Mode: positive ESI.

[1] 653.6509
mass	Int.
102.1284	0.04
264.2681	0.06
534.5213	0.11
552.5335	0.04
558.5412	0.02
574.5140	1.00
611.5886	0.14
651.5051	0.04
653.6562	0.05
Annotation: Reads as inorganic or metal-containing ion. Retention time: 7.2 min.

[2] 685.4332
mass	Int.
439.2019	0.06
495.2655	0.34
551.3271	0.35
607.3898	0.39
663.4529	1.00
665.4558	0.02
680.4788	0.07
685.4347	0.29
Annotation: The ion is C42H63NaO4P+. Retention time: 7.7 min.
Peaks: 495.2655: C30H40O4P+; 685.4347: C42H63NaO4P+ (precursor)

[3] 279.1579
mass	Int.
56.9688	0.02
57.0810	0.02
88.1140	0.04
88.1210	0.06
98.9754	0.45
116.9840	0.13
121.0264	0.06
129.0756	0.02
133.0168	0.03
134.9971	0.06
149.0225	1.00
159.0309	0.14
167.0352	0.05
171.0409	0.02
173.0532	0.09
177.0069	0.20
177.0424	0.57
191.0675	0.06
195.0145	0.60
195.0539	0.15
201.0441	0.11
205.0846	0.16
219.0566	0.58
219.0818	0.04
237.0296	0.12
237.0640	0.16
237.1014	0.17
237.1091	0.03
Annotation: Likely formula C16H22O4 ([M+H]+, ion C16H23O4+). Much of the strong signal is not assigned to this ion. Retention time: 6.8 min.

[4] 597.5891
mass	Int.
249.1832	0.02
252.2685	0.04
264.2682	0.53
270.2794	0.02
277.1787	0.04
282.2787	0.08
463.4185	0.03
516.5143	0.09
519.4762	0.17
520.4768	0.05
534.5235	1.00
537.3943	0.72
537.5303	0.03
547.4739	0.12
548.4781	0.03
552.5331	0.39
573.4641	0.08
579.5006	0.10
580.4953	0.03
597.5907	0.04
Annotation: Likely the lipid Cer 37:1;O2 (C37H73NO3, [M+NH4]+). Retention time: 7.3 min.
Peaks: 264.2682: C18H34N+; 282.2787: C18H36NO+; 516.5143: C35H66NO+ (C2H11NO2 lost); 534.5235: C35H68NO2+ (C2H9NO lost); 552.5331: C35H70NO3+ (C2H7N lost); 597.5907: C37H77N2O3+ (precursor)

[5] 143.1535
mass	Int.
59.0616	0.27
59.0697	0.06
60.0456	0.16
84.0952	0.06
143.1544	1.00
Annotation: Ion formula probably C8H19N2+. Retention time: 7.1 min.

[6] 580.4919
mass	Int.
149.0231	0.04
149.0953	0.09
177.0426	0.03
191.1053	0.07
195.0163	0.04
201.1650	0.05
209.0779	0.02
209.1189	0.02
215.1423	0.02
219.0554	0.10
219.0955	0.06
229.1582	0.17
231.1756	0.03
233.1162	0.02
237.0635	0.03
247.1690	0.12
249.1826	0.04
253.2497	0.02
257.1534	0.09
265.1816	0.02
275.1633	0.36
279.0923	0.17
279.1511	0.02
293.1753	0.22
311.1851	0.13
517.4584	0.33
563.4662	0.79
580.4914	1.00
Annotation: Likely formula C35H62O5 ([M+NH4]+, ion C35H66NO5+). Retention time: 6.8 min.
Peaks: 149.0231: C8H5O3+; 149.0953: C10H13O+; 229.1582: C16H21O+; 247.1690: C16H23O2+; 257.1534: C17H21O2+; 275.1633: C17H23O3+; 293.1753: C17H25O4+; 311.1851: C17H27O5+; 563.4662: C35H63O5+ (NH3 lost); 580.4914: C35H66NO5+ (precursor)

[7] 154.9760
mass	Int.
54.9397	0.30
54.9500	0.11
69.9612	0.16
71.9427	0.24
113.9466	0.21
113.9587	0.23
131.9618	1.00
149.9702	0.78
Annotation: Reads as inorganic or metal-containing ion. Retention time: 6.9 min.

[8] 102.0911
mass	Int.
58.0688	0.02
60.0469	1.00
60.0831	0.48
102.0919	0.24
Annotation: Ion formula probably C5H12NO+. Much of the strong signal is not assigned to this ion. Retention time: 8.1 min.

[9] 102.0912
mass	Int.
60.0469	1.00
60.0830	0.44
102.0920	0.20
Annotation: Ion formula probably C5H12NO+. Much of the strong signal is not assigned to this ion. Retention time: 7.0 min.

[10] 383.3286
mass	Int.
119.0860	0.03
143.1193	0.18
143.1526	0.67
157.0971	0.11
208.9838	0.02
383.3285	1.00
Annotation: Fragments with one fitting formula: 157.0971 C7H13N2O2+, 119.0860 C9H11+. Retention time: 7.1 min.

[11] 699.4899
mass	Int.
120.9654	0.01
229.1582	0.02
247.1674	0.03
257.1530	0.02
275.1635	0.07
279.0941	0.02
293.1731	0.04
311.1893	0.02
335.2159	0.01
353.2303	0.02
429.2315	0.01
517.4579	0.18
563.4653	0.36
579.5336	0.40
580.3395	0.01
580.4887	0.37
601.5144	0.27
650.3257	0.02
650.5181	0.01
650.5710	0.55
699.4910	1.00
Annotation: Ion formula probably C37H73NaO8P+. A better scan would help confirm this. Retention time: 6.8 min.
Peaks: 247.1674: C14H24NaO2+; 275.1635: C17H23O3+; 293.1731: C15H26NaO4+; 353.2303: C18H34NaO5+; 517.4579: C32H62NaO3+; 579.5336: C35H72NaO4+; 601.5144: C37H70NaO4+ (H3PO4 lost); 699.4910: C37H73NaO8P+ (precursor)

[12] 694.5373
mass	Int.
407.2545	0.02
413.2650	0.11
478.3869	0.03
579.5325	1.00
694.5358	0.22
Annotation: The ion is C37H77NO8P+. Retention time: 8.0 min.

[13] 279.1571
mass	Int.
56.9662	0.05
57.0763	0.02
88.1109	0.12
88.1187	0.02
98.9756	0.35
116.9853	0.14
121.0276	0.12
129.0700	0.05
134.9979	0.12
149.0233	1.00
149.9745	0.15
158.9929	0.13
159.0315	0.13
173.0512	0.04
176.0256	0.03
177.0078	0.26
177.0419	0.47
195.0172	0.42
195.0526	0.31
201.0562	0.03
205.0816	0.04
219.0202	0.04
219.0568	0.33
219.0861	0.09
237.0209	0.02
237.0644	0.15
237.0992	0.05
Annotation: Likely formula C16H22O4 ([M+H]+, ion C16H23O4+). Much of the strong signal is not assigned to this ion. Retention time: 7.8 min.

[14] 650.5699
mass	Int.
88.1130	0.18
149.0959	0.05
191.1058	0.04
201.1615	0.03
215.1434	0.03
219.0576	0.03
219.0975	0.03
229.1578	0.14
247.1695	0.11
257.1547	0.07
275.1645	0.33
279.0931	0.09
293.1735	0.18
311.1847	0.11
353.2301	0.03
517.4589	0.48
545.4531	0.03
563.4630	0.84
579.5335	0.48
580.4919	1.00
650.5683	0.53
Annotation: Ion formula probably C40H76NO5+. Retention time: 6.8 min.
Peaks: 149.0959: C10H13O+; 191.1058: C12H15O2+; 229.1578: C16H21O+; 247.1695: C16H23O2+; 275.1645: C17H23O3+; 293.1735: C17H25O4+; 311.1847: C17H27O5+; 517.4589: C34H61O3+; 579.5335: C37H71O4+ (C3H5NO lost); 580.4919: C35H66NO5+ (C5H10 lost); 650.5683: C40H76NO5+ (precursor)

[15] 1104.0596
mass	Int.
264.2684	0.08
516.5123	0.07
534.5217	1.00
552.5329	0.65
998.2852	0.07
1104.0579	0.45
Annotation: Ion formula probably C70H139N2O6+. Much of the strong signal is not assigned to this ion. Retention time: 7.2 min.

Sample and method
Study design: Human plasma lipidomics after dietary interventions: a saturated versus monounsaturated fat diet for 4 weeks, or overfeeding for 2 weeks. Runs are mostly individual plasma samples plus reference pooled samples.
Sample metadata: run type: pooled QC
Dataset: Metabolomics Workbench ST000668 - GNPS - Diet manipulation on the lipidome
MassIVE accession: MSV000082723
